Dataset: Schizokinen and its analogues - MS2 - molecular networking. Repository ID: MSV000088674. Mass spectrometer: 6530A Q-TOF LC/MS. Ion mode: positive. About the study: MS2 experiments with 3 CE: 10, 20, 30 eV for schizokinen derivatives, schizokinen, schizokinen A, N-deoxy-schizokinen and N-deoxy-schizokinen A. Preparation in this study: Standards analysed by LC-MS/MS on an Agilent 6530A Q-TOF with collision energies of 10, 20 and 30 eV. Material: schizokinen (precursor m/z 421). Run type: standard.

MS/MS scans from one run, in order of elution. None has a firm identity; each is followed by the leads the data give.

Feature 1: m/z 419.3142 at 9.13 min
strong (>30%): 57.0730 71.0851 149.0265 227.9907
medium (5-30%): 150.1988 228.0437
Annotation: The ion is C26H43O4+. This scan alone may not settle the call. Much of the strong signal is not assigned to this ion.

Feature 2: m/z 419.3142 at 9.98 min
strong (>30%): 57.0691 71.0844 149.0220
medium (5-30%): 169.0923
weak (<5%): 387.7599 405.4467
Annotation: Likely formula C26H42O4 ([M+H]+, ion C26H43O4+). Class: Benzene and substituted derivatives.
Assigned peaks: 149.0220 = C8H5O3+; 71.0844 = C5H11+; 57.0691 = C4H9+
Ranked candidates for C26H42O4 [M+H]+: Diisononyl phthalate, CC(C)CCCCCCOC(=O)c1ccccc1C(=O)OCCCCCCC(C)C 0.30; Bis(3,5,5-trimethylhexyl) phthalate, CC(CCOC(=O)c1ccccc1C(=O)OCCC(C)CC(C)(C)C)CC(C)(C)C 0.05; bis(2,4-dimethylheptyl) benzene-1,2-dicarboxylate, CCCC(C)CC(C)COC(=O)c1ccccc1C(=O)OCC(C)CC(C)CCC 0.03; other 0.62

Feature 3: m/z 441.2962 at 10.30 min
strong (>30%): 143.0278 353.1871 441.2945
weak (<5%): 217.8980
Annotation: Tentative composition C26H42NaO4+. This ion alone may not settle the call.
